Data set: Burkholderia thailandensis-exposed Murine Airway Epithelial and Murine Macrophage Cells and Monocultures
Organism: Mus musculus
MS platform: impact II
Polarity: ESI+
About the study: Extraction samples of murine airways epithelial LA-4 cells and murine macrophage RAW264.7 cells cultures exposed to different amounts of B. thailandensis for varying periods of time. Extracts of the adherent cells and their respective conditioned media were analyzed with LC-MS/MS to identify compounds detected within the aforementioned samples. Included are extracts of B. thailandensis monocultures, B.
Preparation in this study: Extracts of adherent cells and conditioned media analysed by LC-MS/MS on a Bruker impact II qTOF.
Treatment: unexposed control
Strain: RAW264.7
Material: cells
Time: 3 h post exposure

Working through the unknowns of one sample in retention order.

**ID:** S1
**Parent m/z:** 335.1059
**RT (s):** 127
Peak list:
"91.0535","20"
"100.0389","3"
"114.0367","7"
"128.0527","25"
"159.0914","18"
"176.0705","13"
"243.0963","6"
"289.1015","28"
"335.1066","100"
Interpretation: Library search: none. No formula scored well. Small ions: 100.0389 C4H6NO2+, 91.0535 C7H7+. Commonly read as 91.0535 (benzyl or tropylium), though other structures fit.

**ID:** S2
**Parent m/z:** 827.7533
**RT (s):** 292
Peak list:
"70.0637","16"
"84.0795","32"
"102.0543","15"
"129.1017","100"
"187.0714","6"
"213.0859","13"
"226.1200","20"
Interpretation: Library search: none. No formula scored well. Small ions: 129.1017 C6H13N2O+, 102.0543 C4H8NO2+.

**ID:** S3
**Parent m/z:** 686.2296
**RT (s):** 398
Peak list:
"91.0533","3"
"114.0368","7" = C5H8NS+
"160.0430","100"
"161.0457","12"
"176.0712","86"
"177.0741","13"
"189.0694","8" = C15H9+
"198.0534","4"
"307.1128","3"
"335.1068","66"
"357.0884","4"
Interpretation: The ion is C32H40N5O8S2+. Another ion of the same compound would help confirm this.

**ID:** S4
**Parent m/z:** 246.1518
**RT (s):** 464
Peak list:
"81.0686","16" = C6H9+
"87.0255","10" = C4H7S+
"95.0847","5" = C7H11+
"97.1007","6" = C7H13+
"104.9994","4" = C3H5O2S+
"116.0522","5" = C5H10NS+
"142.1584","29" = C9H20N+
"200.1465","16" = C11H22NS+
"226.1808","30"
"229.1257","31"
"246.1522","100" = C12H24NO2S+ (precursor)
Interpretation: The ion is C12H24NO2S+. Likely class: Carboxylic acids and derivatives.

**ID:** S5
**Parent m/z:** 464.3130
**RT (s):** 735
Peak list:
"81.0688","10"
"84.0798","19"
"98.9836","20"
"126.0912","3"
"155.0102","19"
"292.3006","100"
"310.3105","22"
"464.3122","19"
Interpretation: The ion is C23H47NO6P+. This scan alone may not settle the call.

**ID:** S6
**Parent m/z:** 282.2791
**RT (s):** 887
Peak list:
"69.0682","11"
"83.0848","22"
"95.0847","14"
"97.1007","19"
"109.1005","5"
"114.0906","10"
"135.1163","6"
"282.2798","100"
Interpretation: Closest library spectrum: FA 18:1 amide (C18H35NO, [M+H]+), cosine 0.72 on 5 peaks; too weak to name it. Ranked ion formulas (unconfirmed): C18H36NO+ (86% of fragment height). The first would be C18H35NO as [M+H]+. Under C18H36NO+: peaks explained: 135.1163 C10H15+, 114.0906 C6H12NO+, 109.1005 C8H13+, 97.1007 C7H13+, 95.0847 C7H11+, 83.0848 C6H11+.

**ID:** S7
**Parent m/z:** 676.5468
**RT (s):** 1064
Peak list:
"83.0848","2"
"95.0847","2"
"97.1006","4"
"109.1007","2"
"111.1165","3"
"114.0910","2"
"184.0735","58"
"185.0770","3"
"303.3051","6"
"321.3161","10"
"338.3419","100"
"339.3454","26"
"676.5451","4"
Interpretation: The ion is C37H76N2O6P+. The selected precursor is its M+1 isotope peak.

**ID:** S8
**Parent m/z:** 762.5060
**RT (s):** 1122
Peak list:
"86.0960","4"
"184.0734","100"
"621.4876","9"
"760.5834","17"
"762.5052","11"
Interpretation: Tentative composition C43H73NO8P+.

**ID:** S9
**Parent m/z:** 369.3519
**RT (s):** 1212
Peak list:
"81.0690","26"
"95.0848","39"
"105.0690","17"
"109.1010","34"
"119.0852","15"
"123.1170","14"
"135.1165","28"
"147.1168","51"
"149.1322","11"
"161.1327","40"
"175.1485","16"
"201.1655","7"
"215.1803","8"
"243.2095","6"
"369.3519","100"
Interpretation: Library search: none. No formula scored well. Small ions: 149.1322 C11H17+, 135.1165 C10H15+, 119.0852 C9H11+, 109.1010 C8H13+, 105.0690 C8H9+, 95.0848 C7H11+, 81.0690 C6H9+.

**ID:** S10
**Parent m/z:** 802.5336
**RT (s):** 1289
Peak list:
"86.0956","5" = C5H12N+
"184.0736","100" = C12H10NO+
"802.5328","11" = C44H78NNaO8P+ (precursor)
Interpretation: The ion is C44H78NNaO8P+. Likely class: Glycerophospholipids. Another ion of the same compound would help confirm this.

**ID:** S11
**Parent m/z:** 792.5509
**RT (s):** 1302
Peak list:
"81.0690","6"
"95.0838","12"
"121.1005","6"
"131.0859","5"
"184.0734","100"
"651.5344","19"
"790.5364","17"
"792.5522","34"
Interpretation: Tentative composition C45H79NO8P+. This scan alone may not settle the call.

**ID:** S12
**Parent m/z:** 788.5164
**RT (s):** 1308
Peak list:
"86.0952","4" = C5H12N+
"120.9647","12"
"184.0727","100"
"788.5179","22" = C43H76NNaO8P+ (precursor)
Interpretation: Tentative composition C43H76NNaO8P+. Another ion of the same compound would help confirm this.

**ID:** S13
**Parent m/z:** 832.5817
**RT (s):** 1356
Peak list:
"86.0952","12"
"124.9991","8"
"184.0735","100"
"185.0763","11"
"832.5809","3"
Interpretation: The ion is C46H84NNaO8P+. Another ion of the same compound would help confirm this.
